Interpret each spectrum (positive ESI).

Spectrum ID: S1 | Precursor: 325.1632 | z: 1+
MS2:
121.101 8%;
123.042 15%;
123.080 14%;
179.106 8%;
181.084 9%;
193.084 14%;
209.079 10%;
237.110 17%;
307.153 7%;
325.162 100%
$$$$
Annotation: Best ion formula, uncertain: C15H26NaO6+. (p = 0.58). tR 5.4 min.
Peak assignments: 123.042 C5H8NaO2+; 179.106 C11H15O2+; 181.084 C8H14NaO3+; 193.084 C9H14NaO3+; 209.079 C9H14NaO4+; 237.110 C11H18NaO4+; 325.162 C15H26NaO6+ (precursor)

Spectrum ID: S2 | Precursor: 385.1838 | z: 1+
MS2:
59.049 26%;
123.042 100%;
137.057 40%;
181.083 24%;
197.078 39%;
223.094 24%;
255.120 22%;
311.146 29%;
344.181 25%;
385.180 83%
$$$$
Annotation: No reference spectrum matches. No formula scored well. By mass alone: 59.049 C3H7O+. tR 5.4 min.

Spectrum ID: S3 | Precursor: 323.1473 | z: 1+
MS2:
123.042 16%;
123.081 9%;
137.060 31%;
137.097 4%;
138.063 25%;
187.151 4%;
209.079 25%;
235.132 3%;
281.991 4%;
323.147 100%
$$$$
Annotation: Best ion formula, uncertain: C15H24NaO6+. (p = 0.67). tR 5.4 min.
Peak assignments: 123.042 C5H8NaO2+; 137.060 C8H9O2+; 209.079 C9H14NaO4+; 323.147 C15H24NaO6+ (precursor)

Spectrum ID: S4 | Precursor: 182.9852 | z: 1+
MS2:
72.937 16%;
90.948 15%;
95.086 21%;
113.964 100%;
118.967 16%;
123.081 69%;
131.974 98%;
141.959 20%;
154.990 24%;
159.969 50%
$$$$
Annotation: Likely inorganic or metal-containing ion. (p = 0.80). tR 5.5 min.

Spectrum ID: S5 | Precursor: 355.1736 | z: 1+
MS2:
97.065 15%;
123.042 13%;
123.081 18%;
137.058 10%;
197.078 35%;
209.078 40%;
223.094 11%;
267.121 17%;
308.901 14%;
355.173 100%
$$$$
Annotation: C16H28NaO7+; most likely C16H28O7 as [M+Na]+. No structure assigned. (p = 0.82). tR 5.5 min.
Peak assignments: 97.065 C6H9O+; 123.042 C5H8NaO2+; 137.058 C6H10NaO2+; 197.078 C8H14NaO4+; 209.078 C9H14NaO4+; 223.094 C10H16NaO4+; 267.121 C12H20NaO5+; 355.173 C16H28NaO7+ (precursor)

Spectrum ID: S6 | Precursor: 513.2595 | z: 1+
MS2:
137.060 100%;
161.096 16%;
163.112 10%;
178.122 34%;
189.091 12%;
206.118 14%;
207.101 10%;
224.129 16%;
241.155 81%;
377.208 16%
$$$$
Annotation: C28H37N2O7+; most likely C28H36N2O7 as [M+H]+. No structure assigned. (p = 0.88). tR 5.5 min.
Peak assignments: 137.060 C8H9O2+; 161.096 C11H13O+; 163.112 C11H15O+; 178.122 C11H16NO+; 189.091 C12H13O2+; 206.118 C12H16NO2+; 207.101 C12H15O3+; 224.129 C12H18NO3+; 241.155 C12H21N2O3+; 377.208 C20H29N2O5+

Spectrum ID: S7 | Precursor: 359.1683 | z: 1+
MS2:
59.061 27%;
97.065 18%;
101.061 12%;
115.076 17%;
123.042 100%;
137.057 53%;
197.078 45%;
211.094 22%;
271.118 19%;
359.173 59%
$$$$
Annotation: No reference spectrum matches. Tentative formulas, best first: C15H28NaO8+ (score 0.24, explains 84%). By mass alone: 115.076 C6H11O2+, 101.061 C5H9O2+, 97.065 C6H9O+, 59.061 C2H7N2+. tR 5.5 min.

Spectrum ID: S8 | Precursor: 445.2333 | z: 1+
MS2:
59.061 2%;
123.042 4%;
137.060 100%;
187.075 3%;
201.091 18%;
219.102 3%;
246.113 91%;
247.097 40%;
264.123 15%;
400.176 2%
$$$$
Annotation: Best ion formula, uncertain: C24H33N2O6+. (p = 0.71). tR 5.6 min.
Peak assignments: 137.060 C8H9O2+; 201.091 C13H13O2+; 246.113 C14H16NO3+; 247.097 C14H15O4+; 264.123 C14H18NO4+

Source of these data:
Instrument: Q Exactive
Study design: An interlaboratory ring trial of non-targeted LC-MS/MS for dissolved organic matter. Seawater DOM extract was mixed with different proportions of Synechococcus algal extract and compared with an algae-only sample and a process blank with standards.
Run type: blank
Method: positive mode, Q Exactive, MS2 DDA
Dataset: DOM LCMS Interlab Ring Trial - Lab 2
